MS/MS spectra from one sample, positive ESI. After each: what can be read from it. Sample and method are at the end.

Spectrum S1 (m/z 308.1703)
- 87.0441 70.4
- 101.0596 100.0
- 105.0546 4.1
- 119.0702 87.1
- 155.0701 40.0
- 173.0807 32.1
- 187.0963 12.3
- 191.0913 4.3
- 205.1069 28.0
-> [M+NH4]+ of C13H22O7; best candidate, uncertain: COC(=O)CC(C)OC(=O)CC(C)OC(=O)CC(C)O. Elutes at 3.2 min.
Possible structures for C13H22O7 [M+NH4]+ (probability): COC(=O)CC(C)OC(=O)CC(C)OC(=O)CC(C)O: 51%; other: 49%
Peak formulas, by exact mass: 87.0441 C4H7O2+; 101.0596 C5H9O2+; 105.0546 C4H9O3+; 119.0702 C5H11O3+; 155.0701 C8H11O3+; 173.0807 C8H13O4+; 187.0963 C9H15O4+; 191.0913 C8H15O5+; 205.1069 C9H17O5+

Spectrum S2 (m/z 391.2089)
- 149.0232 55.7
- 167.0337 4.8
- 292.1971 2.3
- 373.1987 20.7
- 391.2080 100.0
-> Tentative composition C20H32NaO6+. Elutes at 3.3 min.
Peak formulas, by exact mass: 149.0232 C8H5O3+; 167.0337 C8H7O4+; 373.1987 C20H30NaO5+ (H2O lost); 391.2080 C20H32NaO6+ (precursor)

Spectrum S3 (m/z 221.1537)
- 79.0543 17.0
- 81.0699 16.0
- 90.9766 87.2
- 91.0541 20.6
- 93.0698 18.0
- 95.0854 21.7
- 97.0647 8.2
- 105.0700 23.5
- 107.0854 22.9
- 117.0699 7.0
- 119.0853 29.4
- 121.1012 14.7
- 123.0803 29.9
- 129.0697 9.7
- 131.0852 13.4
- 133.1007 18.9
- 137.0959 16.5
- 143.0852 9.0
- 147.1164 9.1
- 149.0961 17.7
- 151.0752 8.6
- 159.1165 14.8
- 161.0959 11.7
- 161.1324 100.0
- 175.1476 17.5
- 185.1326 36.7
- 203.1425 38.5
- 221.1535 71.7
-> Likely formula C14H20O2 ([M+H]+, ion C14H21O2+). Elutes at 3.4 min.
Peak formulas, by exact mass: 79.0543 C6H7+; 81.0699 C6H9+; 91.0541 C7H7+; 93.0698 C7H9+; 95.0854 C7H11+; 97.0647 C6H9O+; 105.0700 C8H9+; 107.0854 C8H11+; 117.0699 C9H9+; 119.0853 C9H11+; 121.1012 C9H13+; 123.0803 C8H11O+ (C6H10O lost); 131.0852 C10H11+ (C4H10O2 lost); 133.1007 C10H13+ (C4H8O2 lost); 137.0959 C9H13O+ (C5H8O lost); 143.0852 C11H11+ (C3H10O2 lost); 147.1164 C11H15+ (C3H6O2 lost); 149.0961 C10H13O+ (C4H8O lost); 151.0752 C9H11O2+ (C5H10 lost); 159.1165 C12H15+ (C2H6O2 lost); 161.0959 C11H13O+ (C3H8O lost); 161.1324 C12H17+ (C2H4O2 lost); 175.1476 C13H19+ (CH2O2 lost); 185.1326 C14H17+ (2 H2O lost); 203.1425 C14H19O+ (H2O lost); 221.1535 C14H21O2+ (precursor)

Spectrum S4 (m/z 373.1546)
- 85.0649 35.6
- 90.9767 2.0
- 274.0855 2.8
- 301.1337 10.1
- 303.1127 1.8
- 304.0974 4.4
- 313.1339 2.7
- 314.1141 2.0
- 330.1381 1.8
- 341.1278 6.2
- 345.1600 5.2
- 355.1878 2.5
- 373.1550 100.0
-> Losses from the precursor: CO to 345.1600, CH4O to 341.1278. Formula candidates: C23H21N2O3+ (score 0.88, explains 76%). Top candidate: [M+H]+ of C23H20N2O3. Under C23H21N2O3+: fragment formulas: 345.1600 C22H21N2O2+, 341.1278 C22H17N2O2+, 313.1339 C21H17N2O+, 304.0974 C19H14NO3+, 303.1127 C19H15N2O2+, 301.1337 C20H17N2O+, 274.0855 C18H12NO2+, 85.0649 C5H9O+. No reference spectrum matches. Elutes at 3.6 min.

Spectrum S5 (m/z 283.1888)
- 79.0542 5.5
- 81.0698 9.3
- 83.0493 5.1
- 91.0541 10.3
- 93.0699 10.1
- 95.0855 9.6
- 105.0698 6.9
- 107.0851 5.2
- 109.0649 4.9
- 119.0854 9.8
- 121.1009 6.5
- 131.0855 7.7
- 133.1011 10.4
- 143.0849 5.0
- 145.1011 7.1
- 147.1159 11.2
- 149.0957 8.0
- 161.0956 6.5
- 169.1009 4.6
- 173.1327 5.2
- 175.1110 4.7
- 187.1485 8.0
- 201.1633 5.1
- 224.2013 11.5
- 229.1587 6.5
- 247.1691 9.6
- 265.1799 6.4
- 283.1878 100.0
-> By mass alone: 149.0957 C10H13O+, 133.1011 C10H13+, 121.1009 C9H13+, 119.0854 C9H11+, 109.0649 C7H9O+, 107.0851 C8H11+, 105.0698 C8H9+, 95.0855 C7H11+, 93.0699 C7H9+, 91.0541 C7H7+, 83.0493 C5H7O+, 81.0698 C6H9+, 79.0542 C6H7+. Formula: undetermined. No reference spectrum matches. Elutes at 3.7 min.

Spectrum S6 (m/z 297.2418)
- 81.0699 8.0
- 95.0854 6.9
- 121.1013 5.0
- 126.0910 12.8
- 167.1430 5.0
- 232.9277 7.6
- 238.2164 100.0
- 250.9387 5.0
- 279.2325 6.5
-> Composition C18H33O3+; not identified further. Much of the strong signal is not assigned to this ion. Elutes at 3.8 min.

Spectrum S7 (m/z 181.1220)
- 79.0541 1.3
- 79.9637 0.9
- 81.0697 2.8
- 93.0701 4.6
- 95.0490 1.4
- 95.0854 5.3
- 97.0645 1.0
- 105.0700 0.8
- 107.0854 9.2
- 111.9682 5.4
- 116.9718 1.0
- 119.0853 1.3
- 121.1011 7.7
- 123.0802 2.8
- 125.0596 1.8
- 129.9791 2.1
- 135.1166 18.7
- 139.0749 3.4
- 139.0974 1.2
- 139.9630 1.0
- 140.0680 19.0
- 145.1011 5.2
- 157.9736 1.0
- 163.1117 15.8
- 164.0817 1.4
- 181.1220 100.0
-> [M+H]+ of C11H16O2, probably Dihydroactinidiolide, CC1(C)CCCC2(C)OC(=O)C=C12. Class: Benzofurans. Elutes at 3.8 min.
Possible structures for C11H16O2 [M+H]+ (probability): Dihydroactinidiolide, CC1(C)CCCC2(C)OC(=O)C=C12: 80%; other: 20%
Peak formulas, by exact mass: 79.0541 C6H7+; 81.0697 C6H9+; 93.0701 C7H9+ (C4H8O2 lost); 95.0490 C6H7O+ (C5H10O lost); 95.0854 C7H11+ (C4H6O2 lost); 97.0645 C6H9O+ (C5H8O lost); 105.0700 C8H9+ (C3H8O2 lost); 107.0854 C8H11+ (C3H6O2 lost); 119.0853 C9H11+ (C2H6O2 lost); 121.1011 C9H13+ (C2H4O2 lost); 123.0802 C8H11O+ (C3H6O lost); 125.0596 C7H9O2+ (C4H8 lost); 135.1166 C10H15+ (CH2O2 lost); 139.0749 C8H11O2+ (C3H6 lost); 145.1011 C11H13+ (2 H2O lost); 163.1117 C11H15O+ (H2O lost); 181.1220 C11H17O2+ (precursor)

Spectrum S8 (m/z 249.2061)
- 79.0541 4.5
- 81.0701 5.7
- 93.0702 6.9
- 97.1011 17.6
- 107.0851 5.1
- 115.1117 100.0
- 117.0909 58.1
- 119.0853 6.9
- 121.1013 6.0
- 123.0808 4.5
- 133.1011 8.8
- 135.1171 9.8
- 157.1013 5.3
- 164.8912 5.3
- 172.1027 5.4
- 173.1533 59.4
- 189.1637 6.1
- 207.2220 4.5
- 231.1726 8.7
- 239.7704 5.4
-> Likely formula C13H28O4 ([M+H]+, ion C13H29O4+). Class: Organooxygen compounds. Elutes at 3.8 min.
Peak formulas, by exact mass: 79.0541 C6H7+; 81.0701 C6H9+; 93.0702 C7H9+; 97.1011 C7H13+; 107.0851 C8H11+; 115.1117 C7H15O+; 117.0909 C6H13O2+; 119.0853 C9H11+; 121.1013 C9H13+; 123.0808 C8H11O+; 133.1011 C10H13+; 135.1171 C10H15+; 173.1533 C10H21O2+ (C3H8O2 lost)

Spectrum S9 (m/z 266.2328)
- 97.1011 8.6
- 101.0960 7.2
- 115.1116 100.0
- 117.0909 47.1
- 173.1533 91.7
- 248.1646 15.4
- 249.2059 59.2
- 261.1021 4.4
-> [M+NH4]+ of C13H28O4, probably Tri(propylene glycol) butyl ether, CCCCOCC(C)OCC(C)OCC(C)O. Class: Organooxygen compounds. Elutes at 3.8 min.
Possible structures for C13H28O4 [M+NH4]+ (probability): Tri(propylene glycol) butyl ether, CCCCOCC(C)OCC(C)OCC(C)O: 71%; 3-[3-(3-butoxypropoxy)propoxy]propan-1-ol, CCCCOCCCOCCCOCCCO: 8%; other: 21%
Peak formulas, by exact mass: 97.1011 C7H13+; 101.0960 C6H13O+; 115.1116 C7H15O+ (piece *C(C)COCCCC); 117.0909 C6H13O2+ (piece *CC(C)OCC(C)O); 173.1533 C10H21O2+ (piece *C(C)COC(C)COCCCC); 249.2059 C13H29O4+ (NH3 lost)

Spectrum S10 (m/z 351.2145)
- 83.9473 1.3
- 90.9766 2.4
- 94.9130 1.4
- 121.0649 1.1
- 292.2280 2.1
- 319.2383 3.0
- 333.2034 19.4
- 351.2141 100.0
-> Tentative composition C18H32NaO5+. Another ion of the same compound would help confirm this. Elutes at 3.9 min.
Peak formulas, by exact mass: 121.0649 C8H9O+; 333.2034 C18H30NaO4+ (H2O lost); 351.2141 C18H32NaO5+ (precursor)

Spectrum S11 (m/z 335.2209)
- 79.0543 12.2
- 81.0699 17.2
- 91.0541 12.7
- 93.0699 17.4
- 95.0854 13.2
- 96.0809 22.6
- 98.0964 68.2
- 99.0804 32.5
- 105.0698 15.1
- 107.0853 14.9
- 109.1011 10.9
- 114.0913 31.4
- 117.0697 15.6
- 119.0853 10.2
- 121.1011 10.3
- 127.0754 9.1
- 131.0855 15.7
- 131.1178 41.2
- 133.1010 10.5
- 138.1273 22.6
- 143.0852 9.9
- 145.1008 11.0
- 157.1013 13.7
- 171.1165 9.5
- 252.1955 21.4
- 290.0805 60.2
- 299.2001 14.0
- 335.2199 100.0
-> Tentative composition C20H31O4+. Elutes at 3.9 min.
Peak formulas, by exact mass: 79.0543 C6H7+; 81.0699 C6H9+; 91.0541 C7H7+; 93.0699 C7H9+; 95.0854 C7H11+; 99.0804 C6H11O+; 105.0698 C8H9+; 107.0853 C8H11+; 109.1011 C8H13+; 117.0697 C9H9+; 119.0853 C9H11+; 121.1011 C9H13+; 127.0754 C7H11O2+; 131.0855 C10H11+; 133.1010 C10H13+; 143.0852 C11H11+; 145.1008 C11H13+; 157.1013 C12H13+; 171.1165 C13H15+; 299.2001 C20H27O2+ (2 H2O lost); 335.2199 C20H31O4+ (precursor)

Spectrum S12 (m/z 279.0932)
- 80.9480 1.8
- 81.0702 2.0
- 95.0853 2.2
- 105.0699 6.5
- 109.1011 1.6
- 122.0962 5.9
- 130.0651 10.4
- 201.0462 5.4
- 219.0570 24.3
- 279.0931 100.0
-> Tentative composition C18H16OP+. This scan alone may not settle the call. Elutes at 3.9 min.

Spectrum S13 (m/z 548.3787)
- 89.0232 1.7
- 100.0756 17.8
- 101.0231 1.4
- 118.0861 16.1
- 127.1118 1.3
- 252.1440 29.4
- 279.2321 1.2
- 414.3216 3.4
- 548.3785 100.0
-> Tentative composition C28H54NO9+. Elutes at 3.9 min.
Peak formulas, by exact mass: 89.0232 C3H5O3+; 100.0756 C5H10NO+; 101.0231 C4H5O3+; 118.0861 C5H12NO2+; 127.1118 C8H15O+; 252.1440 C10H22NO6+; 279.2321 C18H31O2+; 414.3216 C23H44NO5+; 548.3785 C28H54NO9+ (precursor)

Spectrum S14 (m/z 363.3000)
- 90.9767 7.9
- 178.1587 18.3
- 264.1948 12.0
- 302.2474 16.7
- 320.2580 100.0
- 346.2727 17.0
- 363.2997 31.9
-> Tentative composition C22H39N2O2+. Elutes at 3.9 min.
Peak formulas, by exact mass: 178.1587 C12H20N+; 264.1948 C16H26NO2+ (C6H13N lost); 302.2474 C20H32NO+ (C2H7NO lost); 320.2580 C20H34NO2+ (C2H5N lost); 346.2727 C22H36NO2+ (NH3 lost); 363.2997 C22H39N2O2+ (precursor)

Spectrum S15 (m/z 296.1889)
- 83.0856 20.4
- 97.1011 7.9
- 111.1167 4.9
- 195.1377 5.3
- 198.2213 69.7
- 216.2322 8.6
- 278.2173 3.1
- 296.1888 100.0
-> Losses from the precursor: SO3 to 216.2322. Formula candidates: C13H30NO4S+ (score 0.72, explains 80%). Top candidate: [M+H]+ of C13H29NO4S. Under C13H30NO4S+: fragments: 216.2322 C13H30NO+, 198.2213 C13H28N+, 195.1377 C12H19O2+, 111.1167 C8H15+, 97.1011 C7H13+, 83.0856 C6H11+. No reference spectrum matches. Elutes at 4.0 min.

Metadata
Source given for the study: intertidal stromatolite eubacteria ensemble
MS platform: Q Exactive
Preparation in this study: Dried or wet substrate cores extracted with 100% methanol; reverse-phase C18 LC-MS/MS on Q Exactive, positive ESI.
Material: stromatolite substrate core
Core depth: middle
Method: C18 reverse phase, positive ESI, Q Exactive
Setting: Middle of pool
Time: day 2
Extract: methanol (100%)
Study: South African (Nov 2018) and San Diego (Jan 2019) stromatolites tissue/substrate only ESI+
